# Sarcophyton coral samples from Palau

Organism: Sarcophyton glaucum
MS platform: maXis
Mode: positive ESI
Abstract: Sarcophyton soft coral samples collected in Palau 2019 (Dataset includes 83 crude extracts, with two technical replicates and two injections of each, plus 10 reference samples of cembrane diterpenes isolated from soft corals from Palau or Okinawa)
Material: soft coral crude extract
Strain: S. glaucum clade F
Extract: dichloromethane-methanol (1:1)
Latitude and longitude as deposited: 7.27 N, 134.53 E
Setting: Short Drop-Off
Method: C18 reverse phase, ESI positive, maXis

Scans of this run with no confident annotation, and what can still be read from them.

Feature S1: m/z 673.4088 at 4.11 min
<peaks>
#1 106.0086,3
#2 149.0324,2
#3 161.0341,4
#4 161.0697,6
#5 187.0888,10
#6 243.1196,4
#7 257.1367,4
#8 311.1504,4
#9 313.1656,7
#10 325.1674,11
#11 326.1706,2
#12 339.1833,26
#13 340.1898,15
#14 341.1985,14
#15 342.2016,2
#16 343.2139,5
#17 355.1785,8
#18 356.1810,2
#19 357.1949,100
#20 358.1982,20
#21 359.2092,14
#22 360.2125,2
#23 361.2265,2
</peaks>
Composition C40H58NaO7+; not identified further. This ion alone may not settle the call. Some main peaks are unassigned, so the spectrum may be mixed.

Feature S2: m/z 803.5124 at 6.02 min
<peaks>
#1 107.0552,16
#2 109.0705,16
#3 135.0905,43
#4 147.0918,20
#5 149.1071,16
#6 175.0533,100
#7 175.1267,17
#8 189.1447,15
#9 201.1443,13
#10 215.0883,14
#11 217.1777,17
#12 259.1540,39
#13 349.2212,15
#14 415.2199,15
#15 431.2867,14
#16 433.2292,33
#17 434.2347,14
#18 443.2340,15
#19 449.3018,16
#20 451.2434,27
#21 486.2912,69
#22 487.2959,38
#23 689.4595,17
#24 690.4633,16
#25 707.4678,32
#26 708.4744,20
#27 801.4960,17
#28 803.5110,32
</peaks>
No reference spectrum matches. No confident formula. Fragments with one fitting formula: 149.1071 C9H13N2+, 147.0918 C9H11N2+.

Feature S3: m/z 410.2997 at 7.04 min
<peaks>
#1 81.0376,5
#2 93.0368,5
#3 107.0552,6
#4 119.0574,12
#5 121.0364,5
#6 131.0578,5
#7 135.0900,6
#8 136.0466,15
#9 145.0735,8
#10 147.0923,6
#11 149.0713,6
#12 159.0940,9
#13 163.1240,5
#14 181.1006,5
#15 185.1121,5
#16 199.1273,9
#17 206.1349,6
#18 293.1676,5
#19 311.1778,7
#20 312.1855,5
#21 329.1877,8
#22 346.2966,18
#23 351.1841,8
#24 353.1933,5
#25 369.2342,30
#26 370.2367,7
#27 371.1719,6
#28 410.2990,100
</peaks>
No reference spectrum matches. No confident formula.

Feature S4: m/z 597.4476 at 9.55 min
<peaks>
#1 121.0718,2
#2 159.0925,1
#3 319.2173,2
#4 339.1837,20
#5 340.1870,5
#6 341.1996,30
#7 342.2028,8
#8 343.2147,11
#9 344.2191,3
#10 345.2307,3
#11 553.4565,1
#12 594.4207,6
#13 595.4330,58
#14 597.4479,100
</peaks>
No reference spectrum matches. Candidate ion formulas, none certain: C33H61N2O7+ (41% of fragment height). The first would be C33H60N2O7 as [M+H]+.

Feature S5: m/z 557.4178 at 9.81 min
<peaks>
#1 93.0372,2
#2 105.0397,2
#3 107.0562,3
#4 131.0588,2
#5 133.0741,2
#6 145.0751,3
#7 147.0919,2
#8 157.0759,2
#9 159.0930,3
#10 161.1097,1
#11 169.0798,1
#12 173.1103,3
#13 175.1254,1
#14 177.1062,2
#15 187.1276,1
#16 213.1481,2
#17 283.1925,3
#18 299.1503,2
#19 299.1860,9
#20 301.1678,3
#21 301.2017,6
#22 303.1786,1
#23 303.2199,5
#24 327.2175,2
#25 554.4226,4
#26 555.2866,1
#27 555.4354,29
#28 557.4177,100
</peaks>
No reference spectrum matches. No confident formula. Fragments with one fitting formula: 157.0759 C10H9N2+, 147.0919 C9H11N2+.

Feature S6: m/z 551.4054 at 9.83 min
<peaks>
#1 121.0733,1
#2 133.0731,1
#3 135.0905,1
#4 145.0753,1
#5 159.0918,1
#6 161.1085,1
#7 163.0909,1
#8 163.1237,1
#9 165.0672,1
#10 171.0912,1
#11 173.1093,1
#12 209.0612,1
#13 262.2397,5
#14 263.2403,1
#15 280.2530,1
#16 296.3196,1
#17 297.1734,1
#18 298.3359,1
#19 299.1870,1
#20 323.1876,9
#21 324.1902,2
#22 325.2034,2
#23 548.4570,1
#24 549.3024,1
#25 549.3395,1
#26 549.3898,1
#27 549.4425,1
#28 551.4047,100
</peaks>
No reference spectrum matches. No confident formula. Fragments with one fitting formula: 171.0912 C11H11N2+, 159.0918 C10H11N2+.

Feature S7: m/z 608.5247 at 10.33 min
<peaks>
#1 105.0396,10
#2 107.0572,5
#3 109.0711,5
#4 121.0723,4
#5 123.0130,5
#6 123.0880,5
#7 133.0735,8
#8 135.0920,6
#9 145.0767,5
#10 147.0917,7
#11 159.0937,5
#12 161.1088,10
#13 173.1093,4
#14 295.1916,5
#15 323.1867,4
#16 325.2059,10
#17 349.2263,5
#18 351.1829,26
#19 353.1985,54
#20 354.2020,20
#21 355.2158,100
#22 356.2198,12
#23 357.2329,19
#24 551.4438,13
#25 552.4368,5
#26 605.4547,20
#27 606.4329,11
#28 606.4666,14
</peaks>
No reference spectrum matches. No confident formula. Fragments with one fitting formula: 147.0917 C9H11N2+, 135.0920 C8H11N2+.

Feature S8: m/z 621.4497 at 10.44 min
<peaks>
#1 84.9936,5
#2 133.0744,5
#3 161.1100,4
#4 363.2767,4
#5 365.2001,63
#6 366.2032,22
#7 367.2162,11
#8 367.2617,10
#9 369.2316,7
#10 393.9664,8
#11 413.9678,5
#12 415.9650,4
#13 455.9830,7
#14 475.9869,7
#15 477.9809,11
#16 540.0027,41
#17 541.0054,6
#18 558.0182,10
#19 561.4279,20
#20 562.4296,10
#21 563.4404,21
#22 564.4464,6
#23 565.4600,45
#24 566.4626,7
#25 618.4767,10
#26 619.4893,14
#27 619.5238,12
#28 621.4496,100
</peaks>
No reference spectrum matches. No confident formula. Losses from the precursor: C2H4O2 to 561.4279.

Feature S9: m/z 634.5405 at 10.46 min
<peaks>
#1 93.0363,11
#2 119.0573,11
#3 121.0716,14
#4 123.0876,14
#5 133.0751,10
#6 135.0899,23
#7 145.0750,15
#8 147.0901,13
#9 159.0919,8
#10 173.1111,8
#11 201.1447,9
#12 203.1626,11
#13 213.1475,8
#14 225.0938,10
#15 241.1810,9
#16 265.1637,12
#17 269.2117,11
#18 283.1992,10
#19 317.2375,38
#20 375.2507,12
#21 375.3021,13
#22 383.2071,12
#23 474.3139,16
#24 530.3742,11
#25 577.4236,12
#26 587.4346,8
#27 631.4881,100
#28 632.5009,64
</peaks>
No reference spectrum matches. No confident formula. Fragments with one fitting formula: 159.0919 C10H11N2+.

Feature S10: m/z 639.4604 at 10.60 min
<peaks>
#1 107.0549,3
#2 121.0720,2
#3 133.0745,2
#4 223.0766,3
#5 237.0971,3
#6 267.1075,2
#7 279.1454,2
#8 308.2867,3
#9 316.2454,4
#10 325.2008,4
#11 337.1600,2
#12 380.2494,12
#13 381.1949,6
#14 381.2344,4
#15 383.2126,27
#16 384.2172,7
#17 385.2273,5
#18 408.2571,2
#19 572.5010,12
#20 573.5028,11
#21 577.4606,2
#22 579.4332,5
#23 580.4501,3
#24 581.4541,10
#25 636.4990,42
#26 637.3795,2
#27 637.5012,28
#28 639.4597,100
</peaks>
Best ion formula, uncertain: C38H64NaO6+. Some main peaks are unassigned, so the spectrum may be mixed.
